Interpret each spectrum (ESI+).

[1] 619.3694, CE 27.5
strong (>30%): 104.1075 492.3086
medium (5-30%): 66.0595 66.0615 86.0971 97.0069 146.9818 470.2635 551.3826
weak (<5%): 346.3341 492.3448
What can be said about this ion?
Fragments with one fitting formula: 104.1075 C5H14NO+, 86.0971 C5H12N+. tR 3.3 min.

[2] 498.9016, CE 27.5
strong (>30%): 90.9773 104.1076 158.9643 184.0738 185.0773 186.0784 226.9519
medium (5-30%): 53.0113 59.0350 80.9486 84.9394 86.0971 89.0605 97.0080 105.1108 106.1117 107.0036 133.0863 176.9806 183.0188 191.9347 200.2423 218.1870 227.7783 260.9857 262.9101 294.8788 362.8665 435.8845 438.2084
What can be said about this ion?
Likely inorganic or metal-containing ion. A better scan would help confirm this. (p = 0.78). tR 3.4 min.

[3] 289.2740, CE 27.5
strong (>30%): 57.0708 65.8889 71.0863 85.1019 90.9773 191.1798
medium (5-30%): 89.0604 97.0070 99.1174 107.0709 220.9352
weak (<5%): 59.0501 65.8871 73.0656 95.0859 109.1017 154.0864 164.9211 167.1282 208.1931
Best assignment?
C17H37O3+; most likely C17H36O3 as [M+H]+. No structure assigned. Class: Organooxygen compounds. (p = 0.96). tR 3.3 min.
Fragment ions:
- 57.0708 C4H9+
- 71.0863 C5H11+
- 73.0656 C4H9O+
- 85.1019 C6H13+
- 99.1174 C7H15+
- 107.0709 C4H11O3+
- 191.1798 C14H23+ (loss of C3H14O3)
Candidates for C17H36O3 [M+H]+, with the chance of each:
- 0.30 2-(2-tridecoxyethoxy)ethanol, CCCCCCCCCCCCCOCCOCCO
- 0.04 2-[2-(11-methyldodecoxy)ethoxy]ethanol, CC(C)CCCCCCCCCCOCCOCCO
- 0.66 other

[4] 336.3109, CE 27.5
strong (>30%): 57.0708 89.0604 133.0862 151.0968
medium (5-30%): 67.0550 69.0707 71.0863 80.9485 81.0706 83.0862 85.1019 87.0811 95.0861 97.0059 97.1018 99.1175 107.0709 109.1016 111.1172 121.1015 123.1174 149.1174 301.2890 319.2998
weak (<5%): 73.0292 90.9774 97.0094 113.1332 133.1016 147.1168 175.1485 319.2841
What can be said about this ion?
[M+NH4]+ of C18H38O4; probably Triethylene Glycol Monododecyl Ether, CCCCCCCCCCCCOCCOCCOCCO or a near isomer. Class: Organooxygen compounds. (p = 0.76). tR 3.3 min.
Fragment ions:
- 57.0708 C4H9+
- 67.0550 C5H7+
- 69.0707 C5H9+
- 71.0863 C5H11+
- 81.0706 C6H9+
- 83.0862 C6H11+
- 85.1019 C6H13+
- 87.0811 C5H11O+
- 95.0861 C7H11+
- 97.1018 C7H13+
- 99.1175 C7H15+
- 107.0709 C4H11O3+
- 109.1016 C8H13+
- 111.1172 C8H15+
- 121.1015 C9H13+
- 123.1174 C9H15+
- 133.1016 C10H13+
- 149.1174 C7H17O3+
- 151.0968 C6H15O4+
Candidates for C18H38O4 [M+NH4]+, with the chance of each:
- 0.76 Triethylene Glycol Monododecyl Ether, CCCCCCCCCCCCOCCOCCOCCO
- 0.03 2-[2-[2-(10-methylundecoxy)ethoxy]ethoxy]ethanol, CC(C)CCCCCCCCCOCCOCCOCCO
- 0.21 other

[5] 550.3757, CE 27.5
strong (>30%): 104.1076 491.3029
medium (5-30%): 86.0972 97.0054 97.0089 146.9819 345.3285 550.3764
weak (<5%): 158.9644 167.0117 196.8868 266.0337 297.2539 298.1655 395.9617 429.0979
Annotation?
Mass differences fit C3H9N to 491.3029. Fragments with one fitting formula: 104.1076 C5H14NO+. tR 3.4 min.

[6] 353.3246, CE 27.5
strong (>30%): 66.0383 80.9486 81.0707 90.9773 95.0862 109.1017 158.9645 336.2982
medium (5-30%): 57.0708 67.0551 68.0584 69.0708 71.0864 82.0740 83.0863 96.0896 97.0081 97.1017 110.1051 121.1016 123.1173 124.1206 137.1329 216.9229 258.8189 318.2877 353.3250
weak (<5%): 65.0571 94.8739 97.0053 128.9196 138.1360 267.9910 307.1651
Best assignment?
Ion formula C22H42NO2+; adduct and structure open. The selected precursor is its M+1 isotope peak. The spectrum may be mixed. tR 3.4 min.

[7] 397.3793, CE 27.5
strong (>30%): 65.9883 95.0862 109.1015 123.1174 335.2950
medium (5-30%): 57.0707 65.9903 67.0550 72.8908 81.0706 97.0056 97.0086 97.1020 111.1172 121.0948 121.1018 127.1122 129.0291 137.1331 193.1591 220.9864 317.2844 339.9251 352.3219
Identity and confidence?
Mass differences fit C2H7N to 352.3219. Fragments with one fitting formula: 137.1331 C10H17+, 127.1122 C8H15O+, 123.1174 C9H15+, 121.1018 C9H13+, 111.1172 C8H15+, 109.1015 C8H13+, 95.0862 C7H11+, 81.0706 C6H9+. tR 3.3 min.

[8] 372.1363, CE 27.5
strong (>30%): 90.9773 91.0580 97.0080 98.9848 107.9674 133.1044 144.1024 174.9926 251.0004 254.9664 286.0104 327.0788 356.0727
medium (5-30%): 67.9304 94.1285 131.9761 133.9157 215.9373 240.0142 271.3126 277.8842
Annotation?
Mass differences fit C2H7N to 327.0788. Fragments with one fitting formula: 144.1024 C7H14NO2+. The spectrum may be mixed. tR 3.3 min.

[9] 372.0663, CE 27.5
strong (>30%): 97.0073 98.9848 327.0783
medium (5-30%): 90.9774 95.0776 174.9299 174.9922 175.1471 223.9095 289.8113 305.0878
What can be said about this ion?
Likely inorganic or metal-containing ion. A better scan would help confirm this. (p = 0.78) The spectrum may be mixed. tR 3.4 min.

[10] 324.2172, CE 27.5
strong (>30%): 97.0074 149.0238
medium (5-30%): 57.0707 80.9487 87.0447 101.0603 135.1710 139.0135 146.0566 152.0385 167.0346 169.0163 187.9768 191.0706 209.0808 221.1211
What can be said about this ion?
C18H30NO4+; most likely C18H26O4 as [M+NH4]+. No structure assigned. Class: Benzene and substituted derivatives. (p = 0.83). tR 3.3 min.
Fragment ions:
- 57.0707 C4H9+
- 87.0447 C4H7O2+
- 101.0603 C5H9O2+
- 149.0238 C8H5O3+
- 167.0346 C8H7O4+
- 209.0808 C11H13O4+

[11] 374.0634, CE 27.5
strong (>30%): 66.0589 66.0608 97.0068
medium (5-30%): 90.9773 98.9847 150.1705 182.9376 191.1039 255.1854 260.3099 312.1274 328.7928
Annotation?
Likely inorganic or metal-containing ion. A better scan would help confirm this. (p = 0.78) The spectrum may be mixed. tR 3.4 min.

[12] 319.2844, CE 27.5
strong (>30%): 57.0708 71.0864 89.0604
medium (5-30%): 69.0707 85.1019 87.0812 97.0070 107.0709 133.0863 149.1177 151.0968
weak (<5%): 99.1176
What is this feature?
C18H39O4+; most likely C18H38O4 as [M+H]+. No structure assigned. Class: Organooxygen compounds. (p = 0.97). tR 3.4 min.
Fragment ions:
- 57.0708 C4H9+
- 69.0707 C5H9+
- 71.0864 C5H11+
- 85.1019 C6H13+
- 87.0812 C5H11O+
- 107.0709 C4H11O3+
- 149.1177 C7H17O3+
- 151.0968 C6H15O4+
Candidates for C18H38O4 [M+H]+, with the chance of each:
- 0.30 Triethylene Glycol Monododecyl Ether, CCCCCCCCCCCCOCCOCCOCCO
- 0.70 other

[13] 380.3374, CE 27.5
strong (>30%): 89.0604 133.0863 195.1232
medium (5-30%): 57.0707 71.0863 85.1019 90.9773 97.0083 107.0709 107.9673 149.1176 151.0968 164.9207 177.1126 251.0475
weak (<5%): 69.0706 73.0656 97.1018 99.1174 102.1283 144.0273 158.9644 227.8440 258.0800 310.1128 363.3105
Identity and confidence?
[M+NH4]+ of C20H42O5; probably 3,6,9,12-Tetraoxatetracosan-1-ol, CCCCCCCCCCCCOCCOCCOCCOCCO or a near isomer. Class: Organooxygen compounds. (p = 0.78). tR 3.3 min.
Fragment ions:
- 57.0707 C4H9+
- 71.0863 C5H11+
- 73.0656 C4H9O+
- 85.1019 C6H13+
- 99.1174 C7H15+
- 107.0709 C4H11O3+
- 149.1176 C7H17O3+
- 151.0968 C6H15O4+
- 195.1232 C8H19O5+
- 363.3105 C20H43O5+ (loss of NH3)
Candidates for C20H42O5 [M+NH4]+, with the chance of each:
- 0.78 3,6,9,12-Tetraoxatetracosan-1-ol, CCCCCCCCCCCCOCCOCCOCCOCCO
- 0.05 2-[2-[2-[2-(5-methylundecoxy)ethoxy]ethoxy]ethoxy]ethanol, CCCCCCC(C)CCCCOCCOCCOCCOCCO
- 0.17 other

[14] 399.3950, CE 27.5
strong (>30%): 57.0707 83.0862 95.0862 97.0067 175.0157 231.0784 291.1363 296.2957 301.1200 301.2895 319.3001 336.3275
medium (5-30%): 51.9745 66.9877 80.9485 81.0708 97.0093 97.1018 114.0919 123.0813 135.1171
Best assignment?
Fragments with one fitting formula: 135.1171 C10H15+, 123.0813 C8H11O+, 114.0919 C6H12NO+, 97.1018 C7H13+, 95.0862 C7H11+, 83.0862 C6H11+. tR 3.3 min.

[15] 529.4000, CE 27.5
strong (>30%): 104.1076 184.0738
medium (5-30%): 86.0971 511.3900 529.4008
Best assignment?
Formula candidates: C32H53N2O4+ (score 0.72, explains 87%). The first would be C32H52N2O4 as [M+H]+. Assuming C32H53N2O4+: assigned ions: 511.3900 C32H51N2O3+, 104.1076 C5H14NO+, 86.0971 C5H12N+. tR 3.4 min.

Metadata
Source: Homo sapiens
Acquired on: Thermo Q Exactive Orbitrap
Extract: ACN phase
Material: Adipocyte spheroids
Time: day 19
Treatment: adipogenic differentiation cocktail
Method: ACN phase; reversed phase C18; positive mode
Strain: TERT-hWA
Study: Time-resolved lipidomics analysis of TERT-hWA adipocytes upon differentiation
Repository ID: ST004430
